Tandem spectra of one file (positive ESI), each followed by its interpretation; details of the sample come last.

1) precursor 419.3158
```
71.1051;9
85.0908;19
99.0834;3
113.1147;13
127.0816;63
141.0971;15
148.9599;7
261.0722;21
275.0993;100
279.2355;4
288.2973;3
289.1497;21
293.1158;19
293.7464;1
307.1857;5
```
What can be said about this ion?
Ion formula C26H43O4+; adduct and structure open. A better scan would help confirm this. Much of the strong signal is not assigned to this ion. It comes off at 2120 s.

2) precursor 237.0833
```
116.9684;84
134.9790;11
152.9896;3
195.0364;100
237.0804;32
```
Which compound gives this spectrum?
Likely calcium adduct ion: CaC8H21O3S+. It comes off at 2121 s.

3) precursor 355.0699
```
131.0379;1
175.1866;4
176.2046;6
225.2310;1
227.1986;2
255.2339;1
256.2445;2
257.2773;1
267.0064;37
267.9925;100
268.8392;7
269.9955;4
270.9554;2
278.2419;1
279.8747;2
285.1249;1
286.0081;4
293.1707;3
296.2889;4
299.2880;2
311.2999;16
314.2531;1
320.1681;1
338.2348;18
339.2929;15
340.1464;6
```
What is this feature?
Likely siloxane background ion. A better scan would help confirm this. It comes off at 2124 s.

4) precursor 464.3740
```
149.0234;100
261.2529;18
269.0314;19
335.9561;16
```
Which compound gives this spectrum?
Likely formula C28H46O4 ([M+NH4]+, ion C28H50NO4+). Likely class: Benzene and substituted derivatives. It comes off at 2127 s.
Assigned peaks: 149.0234 = C8H5O3+
Chance of each structure for C28H46O4 [M+NH4]+: Didecyl phthalate, CCCCCCCCCCOC(=O)c1ccccc1C(=O)OCCCCCCCCCC 0.28; something else 0.72

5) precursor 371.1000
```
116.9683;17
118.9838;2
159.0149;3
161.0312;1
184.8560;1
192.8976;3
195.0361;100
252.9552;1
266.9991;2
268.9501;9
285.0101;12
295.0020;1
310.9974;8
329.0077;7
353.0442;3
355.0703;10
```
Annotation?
Likely siloxane background ion. A better scan would help confirm this. It comes off at 2128 s.

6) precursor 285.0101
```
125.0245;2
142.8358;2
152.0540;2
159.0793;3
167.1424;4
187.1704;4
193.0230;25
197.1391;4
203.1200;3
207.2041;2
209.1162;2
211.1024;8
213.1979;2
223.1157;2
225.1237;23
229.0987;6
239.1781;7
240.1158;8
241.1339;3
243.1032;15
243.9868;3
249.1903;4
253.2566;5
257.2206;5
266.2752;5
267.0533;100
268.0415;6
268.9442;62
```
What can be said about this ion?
Likely inorganic or metal-containing ion. A better scan would help confirm this. It comes off at 2132 s.

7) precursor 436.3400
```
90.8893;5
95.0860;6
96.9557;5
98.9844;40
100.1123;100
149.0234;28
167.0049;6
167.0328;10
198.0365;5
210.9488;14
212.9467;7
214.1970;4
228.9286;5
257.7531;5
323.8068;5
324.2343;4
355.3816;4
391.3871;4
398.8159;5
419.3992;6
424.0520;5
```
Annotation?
By mass alone: 100.1123 C6H14N+, 95.0860 C7H11+. No formula scored well. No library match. It comes off at 2133 s.

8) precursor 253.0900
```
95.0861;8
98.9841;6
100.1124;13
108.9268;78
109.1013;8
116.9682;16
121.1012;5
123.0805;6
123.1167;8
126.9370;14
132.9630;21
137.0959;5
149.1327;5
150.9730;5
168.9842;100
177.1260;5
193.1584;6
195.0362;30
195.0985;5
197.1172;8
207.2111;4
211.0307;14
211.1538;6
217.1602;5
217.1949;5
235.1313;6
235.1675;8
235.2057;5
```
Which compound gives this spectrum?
By mass alone: 149.1327 C11H17+, 123.1167 C9H15+, 123.0805 C8H11O+, 121.1012 C9H13+, 109.1013 C8H13+, 95.0861 C7H11+. No formula scored well. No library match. It comes off at 2137 s.

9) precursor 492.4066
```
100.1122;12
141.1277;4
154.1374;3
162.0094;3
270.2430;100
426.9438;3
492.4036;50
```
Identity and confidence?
Tentative composition C30H54NO4+. It comes off at 2140 s.
Assigned peaks: 100.1122 = C6H14N+; 141.1277 = C9H17O+; 270.2430 = C16H32NO2+; 492.4036 = C30H54NO4+ precursor

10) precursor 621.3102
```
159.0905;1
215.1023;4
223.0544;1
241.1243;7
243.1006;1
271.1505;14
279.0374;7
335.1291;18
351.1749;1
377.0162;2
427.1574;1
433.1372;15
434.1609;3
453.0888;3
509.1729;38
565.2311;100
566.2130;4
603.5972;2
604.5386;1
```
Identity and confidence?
Ion formula C33H51O7P2+; adduct and structure open. A better scan would help confirm this. Much of the strong signal is not assigned to this ion. It comes off at 2144 s.

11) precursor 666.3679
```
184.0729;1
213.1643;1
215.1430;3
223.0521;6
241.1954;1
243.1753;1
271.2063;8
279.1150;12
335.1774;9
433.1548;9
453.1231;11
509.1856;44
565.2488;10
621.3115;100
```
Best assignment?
Neutral losses: C2H7N to 621.3115. Tentative formulas, best first: C29H57NNaO14+ 0.17. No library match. It comes off at 2145 s.

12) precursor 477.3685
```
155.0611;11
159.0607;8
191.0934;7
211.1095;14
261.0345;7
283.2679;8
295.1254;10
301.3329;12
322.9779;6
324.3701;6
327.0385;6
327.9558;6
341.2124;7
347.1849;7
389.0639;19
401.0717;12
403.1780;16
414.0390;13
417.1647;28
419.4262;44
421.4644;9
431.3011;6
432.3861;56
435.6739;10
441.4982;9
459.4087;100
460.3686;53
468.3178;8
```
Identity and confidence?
Tentative composition C28H49N2O4+. A better scan would help confirm this. Much of the strong signal is not assigned to this ion. It comes off at 2148 s.

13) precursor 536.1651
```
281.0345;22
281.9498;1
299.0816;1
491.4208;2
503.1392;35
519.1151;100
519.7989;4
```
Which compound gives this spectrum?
Likely siloxane background ion. A better scan would help confirm this. It comes off at 2150 s.

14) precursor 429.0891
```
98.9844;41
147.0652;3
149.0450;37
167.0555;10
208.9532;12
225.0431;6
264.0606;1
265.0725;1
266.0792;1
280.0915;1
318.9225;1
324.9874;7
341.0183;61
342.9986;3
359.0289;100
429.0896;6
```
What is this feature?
Likely siloxane background ion. It comes off at 2166 s.

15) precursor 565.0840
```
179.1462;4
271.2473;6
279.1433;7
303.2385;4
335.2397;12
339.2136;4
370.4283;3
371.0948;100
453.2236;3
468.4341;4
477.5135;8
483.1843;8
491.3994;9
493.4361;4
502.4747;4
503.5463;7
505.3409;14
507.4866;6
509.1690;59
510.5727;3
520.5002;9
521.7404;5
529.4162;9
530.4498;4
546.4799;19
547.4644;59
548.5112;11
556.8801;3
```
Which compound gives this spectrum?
Tentative composition C16H27N2O16P2+. Much of the strong signal is not assigned to this ion. It comes off at 2171 s.

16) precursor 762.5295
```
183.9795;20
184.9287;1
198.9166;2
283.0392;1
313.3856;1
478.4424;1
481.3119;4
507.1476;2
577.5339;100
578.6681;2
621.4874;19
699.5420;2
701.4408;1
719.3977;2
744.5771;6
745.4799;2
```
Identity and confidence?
A weak lead: PS 34:1, C40H76NO10P, [M+H]+. A better scan would help confirm this. It comes off at 2175 s.
Assigned peaks: 577.5339 = C34H74O4P+; 621.4874 = C34H70O7P+

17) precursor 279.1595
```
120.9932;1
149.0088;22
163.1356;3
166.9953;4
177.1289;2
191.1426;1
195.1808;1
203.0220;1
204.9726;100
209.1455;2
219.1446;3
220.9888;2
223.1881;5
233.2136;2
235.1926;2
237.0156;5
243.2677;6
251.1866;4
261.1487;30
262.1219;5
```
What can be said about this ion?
Tentative composition C16H23O4+. A better scan would help confirm this. Much of the strong signal is not assigned to this ion. It comes off at 2176 s.

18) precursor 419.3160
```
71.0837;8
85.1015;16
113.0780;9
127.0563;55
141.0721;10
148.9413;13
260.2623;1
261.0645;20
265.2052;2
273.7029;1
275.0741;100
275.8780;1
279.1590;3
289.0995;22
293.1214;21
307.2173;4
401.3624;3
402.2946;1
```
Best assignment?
Tentative composition C26H43O4+. A better scan would help confirm this. Much of the strong signal is not assigned to this ion. It comes off at 2186 s.

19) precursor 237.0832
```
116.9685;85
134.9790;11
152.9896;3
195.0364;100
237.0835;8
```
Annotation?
Likely calcium adduct ion: CaC8H21O3S+. It comes off at 2186 s.

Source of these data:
Species: Mus musculus
Acquired on: LTQ Orbitrap Velos
Method: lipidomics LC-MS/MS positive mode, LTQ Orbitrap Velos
Time: 1 days
Material: lung
Project: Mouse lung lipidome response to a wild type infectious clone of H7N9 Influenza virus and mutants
